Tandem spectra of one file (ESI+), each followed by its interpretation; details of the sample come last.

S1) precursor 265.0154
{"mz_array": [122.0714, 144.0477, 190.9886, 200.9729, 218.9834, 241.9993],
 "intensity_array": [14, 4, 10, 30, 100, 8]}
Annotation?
Reads as metal adduct ion. Estimated probability 0.66. Retention 32 s.

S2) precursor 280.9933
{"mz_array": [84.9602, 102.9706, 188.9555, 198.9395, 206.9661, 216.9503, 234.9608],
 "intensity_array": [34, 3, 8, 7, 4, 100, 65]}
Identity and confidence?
Reads as inorganic or metal-containing ion. Estimated probability 0.80. Retention 32 s.

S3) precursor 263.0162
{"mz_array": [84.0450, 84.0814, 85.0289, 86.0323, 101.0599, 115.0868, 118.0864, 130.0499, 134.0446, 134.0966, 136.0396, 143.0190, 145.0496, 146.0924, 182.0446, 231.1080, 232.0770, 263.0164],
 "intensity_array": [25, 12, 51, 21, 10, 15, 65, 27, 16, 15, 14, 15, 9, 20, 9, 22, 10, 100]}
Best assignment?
Fragments with one fitting formula: 130.0499 C5H8NO3+, 85.0289 C4H5O2+, 84.0450 C4H6NO+. Retention 38 s.

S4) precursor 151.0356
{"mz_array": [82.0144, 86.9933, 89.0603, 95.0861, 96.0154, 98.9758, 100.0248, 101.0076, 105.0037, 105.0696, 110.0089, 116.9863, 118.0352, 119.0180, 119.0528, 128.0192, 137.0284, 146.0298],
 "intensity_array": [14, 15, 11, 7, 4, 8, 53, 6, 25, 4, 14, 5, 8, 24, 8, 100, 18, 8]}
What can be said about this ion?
Probably not a sample metabolite as such: magnesium adduct ion, MgC8H8Na+. Estimated probability 0.53. Retention 35 s.

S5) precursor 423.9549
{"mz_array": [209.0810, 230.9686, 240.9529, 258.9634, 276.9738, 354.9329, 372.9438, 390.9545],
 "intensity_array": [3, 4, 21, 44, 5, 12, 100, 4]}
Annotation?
Reads as inorganic or metal-containing ion. Estimated probability 0.80. Retention 32 s.

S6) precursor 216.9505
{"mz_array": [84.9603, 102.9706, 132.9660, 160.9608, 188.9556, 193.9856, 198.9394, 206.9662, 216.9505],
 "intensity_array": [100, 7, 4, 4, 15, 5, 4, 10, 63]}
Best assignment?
Reads as inorganic or metal-containing ion. Estimated probability 0.80. Retention 32 s.

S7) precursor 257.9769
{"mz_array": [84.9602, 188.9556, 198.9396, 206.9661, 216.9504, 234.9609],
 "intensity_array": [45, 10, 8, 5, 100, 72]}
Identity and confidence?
Reads as inorganic or metal-containing ion. Estimated probability 0.80. Retention 32 s.

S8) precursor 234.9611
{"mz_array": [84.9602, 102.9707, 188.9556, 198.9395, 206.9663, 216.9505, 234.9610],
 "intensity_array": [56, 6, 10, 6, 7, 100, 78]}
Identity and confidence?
Reads as inorganic or metal-containing ion. Estimated probability 0.80. Retention 32 s.

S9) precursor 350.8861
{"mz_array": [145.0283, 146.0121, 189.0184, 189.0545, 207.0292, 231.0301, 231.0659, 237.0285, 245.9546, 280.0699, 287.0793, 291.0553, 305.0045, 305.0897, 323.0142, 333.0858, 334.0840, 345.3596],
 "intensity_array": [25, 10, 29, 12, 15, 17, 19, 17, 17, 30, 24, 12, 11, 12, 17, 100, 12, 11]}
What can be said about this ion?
Reads as inorganic or metal-containing ion. This scan alone may not settle the call. Estimated probability 0.71. Retention 35 s.

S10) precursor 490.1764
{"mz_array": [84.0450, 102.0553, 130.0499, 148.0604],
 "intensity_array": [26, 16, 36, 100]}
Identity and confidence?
Probably not a sample metabolite as such: magnesium adduct ion, MgC17H30N4O11+. Estimated probability 0.56. Retention 37 s.

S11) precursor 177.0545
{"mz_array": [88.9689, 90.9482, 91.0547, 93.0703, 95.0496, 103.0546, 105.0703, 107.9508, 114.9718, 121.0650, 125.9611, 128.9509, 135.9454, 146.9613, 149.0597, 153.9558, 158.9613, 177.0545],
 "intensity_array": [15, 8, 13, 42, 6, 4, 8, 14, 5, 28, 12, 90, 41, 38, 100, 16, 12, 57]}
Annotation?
Ion formula probably C10H9O3+. Retention 21 s.

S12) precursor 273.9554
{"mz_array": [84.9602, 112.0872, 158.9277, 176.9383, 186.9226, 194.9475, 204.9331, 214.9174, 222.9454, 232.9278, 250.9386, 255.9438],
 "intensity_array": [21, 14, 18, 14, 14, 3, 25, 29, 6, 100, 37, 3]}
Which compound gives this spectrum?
Reads as inorganic or metal-containing ion. Estimated probability 0.80. Retention 32 s.

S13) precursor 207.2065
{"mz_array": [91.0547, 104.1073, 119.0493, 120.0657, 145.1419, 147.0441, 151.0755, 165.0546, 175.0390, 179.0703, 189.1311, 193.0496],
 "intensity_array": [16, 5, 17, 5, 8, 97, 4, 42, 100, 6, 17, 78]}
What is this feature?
Ion formula C10H27N2O2+; adduct and structure open. This scan alone may not settle the call. Much of the strong signal is not assigned to this ion. Retention 36 s.

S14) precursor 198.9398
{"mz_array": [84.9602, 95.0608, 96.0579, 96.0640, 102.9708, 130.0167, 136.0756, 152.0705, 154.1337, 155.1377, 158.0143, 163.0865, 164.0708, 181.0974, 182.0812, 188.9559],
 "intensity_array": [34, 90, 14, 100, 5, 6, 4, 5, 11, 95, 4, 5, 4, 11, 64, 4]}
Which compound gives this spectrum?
Reads as inorganic or metal-containing ion. This scan alone may not settle the call. Estimated probability 0.78. Retention 33 s.

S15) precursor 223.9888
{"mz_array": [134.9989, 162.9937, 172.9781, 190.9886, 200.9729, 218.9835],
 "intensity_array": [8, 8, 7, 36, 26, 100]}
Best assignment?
Reads as metal adduct ion. Estimated probability 0.58. Retention 31 s.

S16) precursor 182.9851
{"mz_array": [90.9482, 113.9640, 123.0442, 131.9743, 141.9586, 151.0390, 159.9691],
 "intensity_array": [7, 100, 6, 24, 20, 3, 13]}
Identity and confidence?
Reads as inorganic or metal-containing ion. Estimated probability 0.80. Retention 20 s.

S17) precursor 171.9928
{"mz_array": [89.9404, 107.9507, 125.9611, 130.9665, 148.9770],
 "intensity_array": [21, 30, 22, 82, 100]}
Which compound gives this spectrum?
Reads as inorganic or metal-containing ion. Estimated probability 0.80. Retention 21 s.

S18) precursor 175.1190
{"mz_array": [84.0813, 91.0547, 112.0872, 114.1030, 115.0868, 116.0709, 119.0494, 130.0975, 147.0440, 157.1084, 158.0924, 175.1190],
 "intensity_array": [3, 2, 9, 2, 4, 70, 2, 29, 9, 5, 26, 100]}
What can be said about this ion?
Likely Arginine, NC(N)=NCCCC(N)C(=O)O (C6H14N4O2, [M+H]+). Likely class: Carboxylic acids and derivatives. Estimated probability 0.88. Retention 35 s.
Peaks:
  112.0872 = C5H10N3+ (CH5NO2 lost)
  115.0868 = C5H11N2O+ (CH4N2O lost)
  116.0709 = C5H10NO2+ from *CCCC(N)C(=O)O
  130.0975 = C5H12N3O+ (CH3NO lost)
  157.1084 = C6H13N4O+ (H2O lost)
  158.0924 = C6H12N3O2+ (NH3 lost)
  175.1190 = C6H15N4O2+ (precursor)
Ranked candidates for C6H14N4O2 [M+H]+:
  Arginine, NC(N)=NCCCC(N)C(=O)O: 0.88
  something else: 0.12

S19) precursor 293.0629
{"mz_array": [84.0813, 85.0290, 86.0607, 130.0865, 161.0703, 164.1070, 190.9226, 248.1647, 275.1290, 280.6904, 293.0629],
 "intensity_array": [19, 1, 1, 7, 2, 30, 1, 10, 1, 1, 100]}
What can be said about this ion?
Fragments with one fitting formula: 130.0865 C6H12NO2+, 84.0813 C5H10N+. Retention 38 s.

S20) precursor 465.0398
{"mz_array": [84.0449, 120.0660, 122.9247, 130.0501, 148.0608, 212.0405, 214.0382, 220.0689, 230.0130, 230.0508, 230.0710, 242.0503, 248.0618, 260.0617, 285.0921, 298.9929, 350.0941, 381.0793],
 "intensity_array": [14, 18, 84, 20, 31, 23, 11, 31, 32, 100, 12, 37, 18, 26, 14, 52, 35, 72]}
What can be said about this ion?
Reads as inorganic or metal-containing ion. This scan alone may not settle the call. Estimated probability 0.75. Retention 36 s.

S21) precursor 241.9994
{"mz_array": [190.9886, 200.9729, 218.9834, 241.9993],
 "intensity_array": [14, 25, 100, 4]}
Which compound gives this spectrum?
Reads as inorganic or metal-containing ion. Estimated probability 0.80. Retention 32 s.

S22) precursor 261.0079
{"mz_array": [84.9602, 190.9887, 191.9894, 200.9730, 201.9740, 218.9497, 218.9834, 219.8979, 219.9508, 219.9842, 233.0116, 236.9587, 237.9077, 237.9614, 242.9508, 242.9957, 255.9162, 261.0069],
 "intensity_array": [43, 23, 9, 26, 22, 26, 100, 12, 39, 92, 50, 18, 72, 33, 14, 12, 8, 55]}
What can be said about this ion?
Reads as inorganic or metal-containing ion. Estimated probability 0.80. Retention 31 s.

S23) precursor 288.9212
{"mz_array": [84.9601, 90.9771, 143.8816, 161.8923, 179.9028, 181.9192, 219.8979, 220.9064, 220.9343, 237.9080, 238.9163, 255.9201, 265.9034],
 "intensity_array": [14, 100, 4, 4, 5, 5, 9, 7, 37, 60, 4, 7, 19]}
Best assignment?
Reads as inorganic or metal-containing ion. Estimated probability 0.80. Retention 26 s.

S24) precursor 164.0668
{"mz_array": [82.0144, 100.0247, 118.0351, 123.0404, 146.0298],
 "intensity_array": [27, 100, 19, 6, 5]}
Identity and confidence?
Probably not a sample metabolite as such: magnesium adduct ion, MgC6H10N3O+. Estimated probability 0.56. Retention 30 s.

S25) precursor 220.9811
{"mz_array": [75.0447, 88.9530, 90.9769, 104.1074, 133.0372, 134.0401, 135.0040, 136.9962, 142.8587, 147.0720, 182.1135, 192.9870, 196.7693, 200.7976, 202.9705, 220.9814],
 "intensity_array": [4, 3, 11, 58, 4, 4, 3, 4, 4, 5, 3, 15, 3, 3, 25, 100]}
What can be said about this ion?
Reads as inorganic or metal-containing ion. This scan alone may not settle the call. Estimated probability 0.78. Retention 33 s.

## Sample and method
Species: Stachytarpheta cayennensis
MS platform: Q Exactive
Sample: latitude and longitude as deposited: 21.64 N, 158.06 W; extract: methanol-water (4:1); method: C18 reverse phase, positive mode, Q Exactive; material: plant
Title: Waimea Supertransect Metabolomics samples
